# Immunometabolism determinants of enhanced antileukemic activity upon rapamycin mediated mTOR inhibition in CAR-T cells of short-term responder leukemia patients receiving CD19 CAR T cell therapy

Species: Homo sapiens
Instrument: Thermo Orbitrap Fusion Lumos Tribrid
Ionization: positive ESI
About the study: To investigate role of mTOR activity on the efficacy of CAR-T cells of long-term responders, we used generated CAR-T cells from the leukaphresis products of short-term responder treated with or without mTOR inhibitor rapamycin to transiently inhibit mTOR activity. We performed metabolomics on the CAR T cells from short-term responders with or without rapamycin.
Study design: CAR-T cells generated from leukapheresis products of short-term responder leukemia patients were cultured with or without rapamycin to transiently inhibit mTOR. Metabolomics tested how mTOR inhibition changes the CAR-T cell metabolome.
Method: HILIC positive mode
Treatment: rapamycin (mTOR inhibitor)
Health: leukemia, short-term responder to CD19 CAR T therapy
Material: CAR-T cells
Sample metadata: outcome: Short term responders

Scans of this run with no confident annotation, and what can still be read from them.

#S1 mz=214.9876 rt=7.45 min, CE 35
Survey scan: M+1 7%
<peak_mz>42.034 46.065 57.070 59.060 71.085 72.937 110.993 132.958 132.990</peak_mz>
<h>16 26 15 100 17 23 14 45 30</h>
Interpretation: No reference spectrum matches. No confident formula.

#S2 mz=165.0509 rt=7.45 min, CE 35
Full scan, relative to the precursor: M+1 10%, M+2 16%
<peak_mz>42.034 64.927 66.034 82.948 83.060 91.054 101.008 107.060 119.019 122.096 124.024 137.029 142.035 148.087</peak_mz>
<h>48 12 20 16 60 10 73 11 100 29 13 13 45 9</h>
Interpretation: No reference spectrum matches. No confident formula.

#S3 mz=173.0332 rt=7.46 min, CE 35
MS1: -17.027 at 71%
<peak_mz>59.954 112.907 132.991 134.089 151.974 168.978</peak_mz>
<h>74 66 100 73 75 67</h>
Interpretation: Reads as inorganic or metal-containing ion. Estimated probability 0.65.

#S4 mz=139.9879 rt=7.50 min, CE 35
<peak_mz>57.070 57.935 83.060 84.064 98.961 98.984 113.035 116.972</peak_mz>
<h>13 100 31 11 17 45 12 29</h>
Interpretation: Reads as inorganic or metal-containing ion. A better scan would help confirm this. Estimated probability 0.78. The spectrum may be mixed.

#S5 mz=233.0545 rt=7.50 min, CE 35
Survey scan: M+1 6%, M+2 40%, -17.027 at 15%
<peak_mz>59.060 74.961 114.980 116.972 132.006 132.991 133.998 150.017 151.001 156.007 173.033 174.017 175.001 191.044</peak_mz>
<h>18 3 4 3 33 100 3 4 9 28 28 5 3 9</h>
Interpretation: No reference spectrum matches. No confident formula. Mass differences fit C2H4O2 to 173.033. Fragments with one fitting formula: 59.060 C2H7N2+.

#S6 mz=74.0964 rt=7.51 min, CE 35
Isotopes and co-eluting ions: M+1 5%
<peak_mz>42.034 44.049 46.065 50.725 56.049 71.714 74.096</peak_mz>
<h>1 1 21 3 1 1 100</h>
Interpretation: Composition C4H12N+; not identified further. Likely class: Organonitrogen compounds. May be an in-source fragment. Estimated probability 1.00.
Peak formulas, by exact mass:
  44.049 = C2H6N+
  46.065 = C2H8N+
  74.096 = C4H12N+ (precursor)

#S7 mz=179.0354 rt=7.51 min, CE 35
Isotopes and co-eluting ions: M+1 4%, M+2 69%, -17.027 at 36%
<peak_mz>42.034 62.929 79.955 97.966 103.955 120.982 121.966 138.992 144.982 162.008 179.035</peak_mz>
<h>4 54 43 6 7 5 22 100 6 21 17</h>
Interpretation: Reads as inorganic or metal-containing ion. Estimated probability 0.80.

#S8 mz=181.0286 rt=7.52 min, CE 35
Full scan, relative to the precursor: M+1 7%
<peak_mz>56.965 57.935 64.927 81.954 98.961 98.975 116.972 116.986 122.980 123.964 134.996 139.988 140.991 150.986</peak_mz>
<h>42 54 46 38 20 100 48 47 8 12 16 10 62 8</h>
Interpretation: Reads as inorganic or metal-containing ion. Estimated probability 0.80.
